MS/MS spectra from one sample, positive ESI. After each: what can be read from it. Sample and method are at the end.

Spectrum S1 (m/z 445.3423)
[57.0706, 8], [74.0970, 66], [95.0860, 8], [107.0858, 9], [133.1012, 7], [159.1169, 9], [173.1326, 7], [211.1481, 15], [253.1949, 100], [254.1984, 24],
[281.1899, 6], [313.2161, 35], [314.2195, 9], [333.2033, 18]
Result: Low-mass fragments fit 107.0858 C8H11+, 95.0860 C7H11+. Formula: undetermined. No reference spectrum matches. RT = 9.0 min

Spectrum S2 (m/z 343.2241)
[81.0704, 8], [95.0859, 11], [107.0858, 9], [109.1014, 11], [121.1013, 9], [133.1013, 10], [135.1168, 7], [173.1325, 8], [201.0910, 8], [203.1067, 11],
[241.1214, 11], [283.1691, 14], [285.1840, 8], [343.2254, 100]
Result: Ion C20H32NaO3+, likely [M+Na]+ of C20H32O3; structure open. This ion alone may not settle the call. Confidence 0.89. RT = 9.0 min

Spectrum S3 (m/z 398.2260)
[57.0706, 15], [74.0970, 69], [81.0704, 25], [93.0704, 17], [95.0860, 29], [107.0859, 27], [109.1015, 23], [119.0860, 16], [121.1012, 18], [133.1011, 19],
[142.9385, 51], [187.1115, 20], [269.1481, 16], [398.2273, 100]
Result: Low-mass fragments fit 119.0860 C9H11+, 109.1015 C8H13+, 107.0859 C8H11+, 95.0860 C7H11+, 93.0704 C7H9+, 81.0704 C6H9+. Formula: undetermined. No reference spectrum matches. RT = 9.0 min

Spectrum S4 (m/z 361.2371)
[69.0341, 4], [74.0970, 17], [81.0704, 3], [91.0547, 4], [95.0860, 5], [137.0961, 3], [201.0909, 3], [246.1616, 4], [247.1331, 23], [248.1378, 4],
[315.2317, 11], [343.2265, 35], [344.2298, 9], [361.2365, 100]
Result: Neutral losses: H2O to 343.2265, CH2O2 to 315.2317. Main product ions: 343.2265 C22H31O3+, 315.2317 C21H31O2+, 247.1331 C15H19O3+. Ion C22H33O4+, likely [M+H]+ of C22H32O4; structure open. Confidence 0.83. RT = 9.2 min

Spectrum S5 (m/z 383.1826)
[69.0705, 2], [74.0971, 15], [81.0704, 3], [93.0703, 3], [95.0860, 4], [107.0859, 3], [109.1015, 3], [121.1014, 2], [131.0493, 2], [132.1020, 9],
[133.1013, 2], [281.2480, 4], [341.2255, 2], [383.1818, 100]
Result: Ion formula probably C21H28NaO5+. Confidence 0.69. RT = 8.9 min

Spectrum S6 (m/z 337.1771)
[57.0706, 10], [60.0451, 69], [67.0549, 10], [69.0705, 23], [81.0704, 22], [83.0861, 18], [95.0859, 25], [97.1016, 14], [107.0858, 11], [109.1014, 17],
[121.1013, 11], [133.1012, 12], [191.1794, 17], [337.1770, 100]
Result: Ion formula probably C20H26NaO3+. This scan alone may not settle the call. Confidence 0.85. RT = 9.2 min

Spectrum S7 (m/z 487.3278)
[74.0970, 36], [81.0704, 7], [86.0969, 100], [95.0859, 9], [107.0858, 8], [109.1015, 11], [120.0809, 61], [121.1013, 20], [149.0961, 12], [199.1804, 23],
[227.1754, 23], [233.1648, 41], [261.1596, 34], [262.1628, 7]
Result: Fragment formulas: 261.1596 C15H21N2O2+, 233.1648 C14H21N2O+, 227.1754 C12H23N2O2+, 120.0809 C8H10N+, 86.0969 C5H12N+, 74.0970 C4H12N+. Ion formula probably C27H43N4O4+. Confidence 0.60. RT = 9.2 min

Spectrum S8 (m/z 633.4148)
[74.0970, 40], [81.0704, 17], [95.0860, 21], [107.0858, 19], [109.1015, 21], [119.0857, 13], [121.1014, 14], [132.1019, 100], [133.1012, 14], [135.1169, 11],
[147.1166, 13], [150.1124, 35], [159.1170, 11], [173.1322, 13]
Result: Ion formula probably C40H57O6+. This scan alone may not settle the call. Confidence 0.76. RT = 9.1 min.
Ranked candidates for C20H28O3 [2M+H]+: CC(C)(O)c1ccc2c(c1)CCC1C(C)(C(=O)O)CCCC21C, p=0.23; CC(C)c1ccc2c(c1)C(O)CC1C(C)(C(=O)O)CCCC21C, p=0.04; none of these, p=0.73

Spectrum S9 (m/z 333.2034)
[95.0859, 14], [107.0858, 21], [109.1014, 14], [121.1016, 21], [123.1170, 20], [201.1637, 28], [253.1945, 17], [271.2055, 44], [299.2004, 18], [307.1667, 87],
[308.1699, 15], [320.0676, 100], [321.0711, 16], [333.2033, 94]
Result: Ion formula probably C18H30NaO4+. This ion alone may not settle the call. RT = 9.0 min

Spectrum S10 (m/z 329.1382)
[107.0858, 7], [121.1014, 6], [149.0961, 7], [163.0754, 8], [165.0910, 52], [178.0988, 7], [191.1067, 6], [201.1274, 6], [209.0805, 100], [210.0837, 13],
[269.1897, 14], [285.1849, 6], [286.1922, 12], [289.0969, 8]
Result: Main product ions: 209.0805 C11H13O4+, 165.0910 C10H13O2+. Ion C19H21O5+, likely [M+H]+ of C19H20O5; structure open. Confidence 0.84. RT = 9.1 min

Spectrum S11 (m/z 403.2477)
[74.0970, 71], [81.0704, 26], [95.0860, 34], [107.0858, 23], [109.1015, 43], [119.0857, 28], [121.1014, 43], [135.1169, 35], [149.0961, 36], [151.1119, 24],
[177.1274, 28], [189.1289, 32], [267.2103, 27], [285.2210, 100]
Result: Main product ions: 285.2210 C20H29O+, 109.1015 C8H13+, 95.0860 C7H11+. Ion C24H35O5+, likely [M+H]+ of C24H34O5; structure open. Class: Prenol lipids. Confidence 0.89. RT = 9.0 min

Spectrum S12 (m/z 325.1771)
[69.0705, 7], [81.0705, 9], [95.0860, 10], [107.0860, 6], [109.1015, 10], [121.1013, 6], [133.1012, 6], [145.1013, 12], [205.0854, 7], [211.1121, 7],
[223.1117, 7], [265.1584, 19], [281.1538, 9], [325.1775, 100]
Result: Ion formula probably C19H26NaO3+. This ion alone may not settle the call. Confidence 0.86. RT = 8.9 min

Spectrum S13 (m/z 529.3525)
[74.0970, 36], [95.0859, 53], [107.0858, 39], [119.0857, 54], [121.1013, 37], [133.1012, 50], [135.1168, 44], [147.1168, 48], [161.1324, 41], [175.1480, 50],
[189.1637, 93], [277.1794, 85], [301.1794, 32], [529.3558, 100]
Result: Fragments: 277.1794 C17H25O3+, 189.1637 C14H21+. Ion C32H49O6+, likely [M+H]+ of C32H48O6; structure open. Class: Prenol lipids. Confidence 0.87. RT = 9.1 min

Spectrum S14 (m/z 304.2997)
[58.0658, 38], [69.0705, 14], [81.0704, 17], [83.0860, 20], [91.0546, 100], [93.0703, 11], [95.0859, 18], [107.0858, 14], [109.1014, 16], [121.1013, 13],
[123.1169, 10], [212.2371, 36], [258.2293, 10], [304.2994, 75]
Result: Ion formula probably C21H38N+. This scan alone may not settle the call. Confidence 0.88. RT = 9.2 min.
Ranked candidates for C21H38N [M]+: Benzododecinium, CCCCCCCCCCCC[N+](C)(C)Cc1ccccc1, p=0.42; Cetylpyridinium, CCCCCCCCCCCCCCCC[n+]1ccccc1, p=0.08; none of these, p=0.50

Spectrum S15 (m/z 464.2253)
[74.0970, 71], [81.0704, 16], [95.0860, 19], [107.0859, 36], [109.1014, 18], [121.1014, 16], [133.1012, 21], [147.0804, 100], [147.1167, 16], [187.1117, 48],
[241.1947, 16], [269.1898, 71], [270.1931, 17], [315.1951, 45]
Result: Low-mass fragments fit 147.0804 C10H11O+, 109.1014 C8H13+, 107.0859 C8H11+, 95.0860 C7H11+, 81.0704 C6H9+. Ranked ion formulas (unconfirmed): C28H34NO3S+ 0.28; C22H35NNaO8+ 0.17. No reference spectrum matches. RT = 9.0 min

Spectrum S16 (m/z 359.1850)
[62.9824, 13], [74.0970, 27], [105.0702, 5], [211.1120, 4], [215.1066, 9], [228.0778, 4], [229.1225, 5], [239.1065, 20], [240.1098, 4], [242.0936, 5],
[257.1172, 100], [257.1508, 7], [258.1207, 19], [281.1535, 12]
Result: Fragment formulas: 257.1172 C16H17O3+, 239.1065 C16H15O2+. Ion C21H27O5+, likely [M+H]+ of C21H26O5; structure open. Confidence 0.81. RT = 8.9 min

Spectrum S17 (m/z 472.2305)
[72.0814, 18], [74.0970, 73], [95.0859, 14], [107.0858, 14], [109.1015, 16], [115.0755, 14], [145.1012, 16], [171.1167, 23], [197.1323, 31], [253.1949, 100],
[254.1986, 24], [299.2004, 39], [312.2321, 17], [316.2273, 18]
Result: Low-mass fragments fit 171.1167 C13H15+, 115.0755 C6H11O2+, 109.1015 C8H13+, 107.0858 C8H11+, 95.0859 C7H11+, 74.0970 C4H12N+. Ranked ion formulas (unconfirmed): C24H35NNaO7+ 0.16. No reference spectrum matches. RT = 8.9 min

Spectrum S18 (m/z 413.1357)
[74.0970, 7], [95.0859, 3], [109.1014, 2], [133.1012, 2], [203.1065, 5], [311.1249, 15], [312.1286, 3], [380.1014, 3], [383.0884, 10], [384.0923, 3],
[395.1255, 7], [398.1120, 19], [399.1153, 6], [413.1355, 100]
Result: Neutral losses: H2O to 395.1255. Low-mass fragments fit 109.1014 C8H13+, 95.0859 C7H11+, 74.0970 C4H12N+. Formula: undetermined. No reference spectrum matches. RT = 9.2 min

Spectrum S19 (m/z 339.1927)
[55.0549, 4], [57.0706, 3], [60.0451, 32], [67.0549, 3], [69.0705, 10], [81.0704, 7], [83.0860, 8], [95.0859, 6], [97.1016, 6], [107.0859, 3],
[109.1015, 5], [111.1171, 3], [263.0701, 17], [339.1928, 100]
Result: Ion C20H28NaO3+, likely [M+Na]+ of C20H28O3; structure open. RT = 9.0 min

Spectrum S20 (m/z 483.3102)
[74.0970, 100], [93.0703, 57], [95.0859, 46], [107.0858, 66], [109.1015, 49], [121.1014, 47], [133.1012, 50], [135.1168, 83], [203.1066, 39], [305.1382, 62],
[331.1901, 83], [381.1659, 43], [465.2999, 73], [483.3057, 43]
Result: Neutral losses: H2O to 465.2999. Ion formula probably C30H43O5+. This ion alone may not settle the call. Confidence 0.76. RT = 9.2 min

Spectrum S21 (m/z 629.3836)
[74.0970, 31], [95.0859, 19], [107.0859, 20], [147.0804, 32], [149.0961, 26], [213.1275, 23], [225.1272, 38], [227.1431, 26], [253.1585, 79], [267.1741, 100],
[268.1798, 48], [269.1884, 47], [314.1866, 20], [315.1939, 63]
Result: Assigned ions: 267.1741 C19H23O+, 253.1585 C18H21O+. Ion formula probably C40H53O6+. Confidence 0.58. RT = 9.1 min

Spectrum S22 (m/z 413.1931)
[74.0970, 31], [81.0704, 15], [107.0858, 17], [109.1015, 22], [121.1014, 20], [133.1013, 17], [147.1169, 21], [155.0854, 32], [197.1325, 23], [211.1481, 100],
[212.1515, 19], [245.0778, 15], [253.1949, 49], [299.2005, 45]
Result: Ion C22H30NaO6+, likely [M+Na]+ of C22H30O6; structure open. This scan alone may not settle the call. Confidence 0.77. RT = 9.0 min

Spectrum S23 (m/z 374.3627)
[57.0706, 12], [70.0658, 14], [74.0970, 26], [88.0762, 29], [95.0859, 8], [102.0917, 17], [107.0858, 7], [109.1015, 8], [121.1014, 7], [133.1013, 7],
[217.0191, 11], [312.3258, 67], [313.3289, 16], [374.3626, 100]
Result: Ion formula probably C22H48NO3+. Confidence 0.85. RT = 9.2 min

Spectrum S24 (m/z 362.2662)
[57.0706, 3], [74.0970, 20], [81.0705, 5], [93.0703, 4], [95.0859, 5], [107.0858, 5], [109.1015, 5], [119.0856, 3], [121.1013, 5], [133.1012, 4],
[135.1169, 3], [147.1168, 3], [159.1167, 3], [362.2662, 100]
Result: Ion C20H37NNaO3+, likely [M+Na]+ of C20H37NO3; structure open. This ion alone may not settle the call. Confidence 0.78. RT = 9.0 min

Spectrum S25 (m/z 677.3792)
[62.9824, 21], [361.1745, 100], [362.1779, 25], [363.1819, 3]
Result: Ranked ion formulas (unconfirmed): C39H53N2O8+ 0.13. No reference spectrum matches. RT = 8.9 min

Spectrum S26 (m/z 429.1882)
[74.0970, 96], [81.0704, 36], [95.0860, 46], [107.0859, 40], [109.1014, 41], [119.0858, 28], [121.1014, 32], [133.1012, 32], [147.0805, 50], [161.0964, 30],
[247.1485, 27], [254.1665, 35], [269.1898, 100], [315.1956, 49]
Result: Ion C22H30NaO7+, likely [M+Na]+ of C22H30O7; structure open. This scan alone may not settle the call. Confidence 0.73. RT = 9.0 min

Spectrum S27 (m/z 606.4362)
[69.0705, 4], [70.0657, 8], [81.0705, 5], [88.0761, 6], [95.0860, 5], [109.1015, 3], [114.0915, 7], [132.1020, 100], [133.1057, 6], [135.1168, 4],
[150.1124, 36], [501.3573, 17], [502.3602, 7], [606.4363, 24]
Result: Ion formula probably C35H60NO7+. Confidence 0.83. RT = 9.0 min

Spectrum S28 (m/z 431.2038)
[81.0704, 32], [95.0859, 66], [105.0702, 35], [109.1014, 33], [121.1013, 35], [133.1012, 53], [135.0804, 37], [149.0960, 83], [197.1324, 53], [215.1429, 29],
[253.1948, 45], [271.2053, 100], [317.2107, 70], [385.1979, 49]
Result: Ion formula probably C22H32NaO7+. This ion alone may not settle the call. Confidence 0.63. RT = 9.2 min

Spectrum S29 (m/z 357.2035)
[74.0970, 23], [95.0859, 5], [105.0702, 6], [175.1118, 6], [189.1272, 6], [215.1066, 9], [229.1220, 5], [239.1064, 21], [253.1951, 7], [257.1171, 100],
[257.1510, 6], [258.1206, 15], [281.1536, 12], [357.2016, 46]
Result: Ion formula C20H30NaO4+; adduct and structure open. This ion alone may not settle the call. RT = 8.9 min

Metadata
Source given for the study: environmental samples
Acquired on: Q Exactive HF
Preparation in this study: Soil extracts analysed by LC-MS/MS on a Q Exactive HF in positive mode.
Setting: forest
Material: forest soil
Method: positive mode LC-MS/MS, Q Exactive HF
Project: Tuebingen Forest Soil Meta-Metabolome
Keywords: Soil, Meta-Metabolome
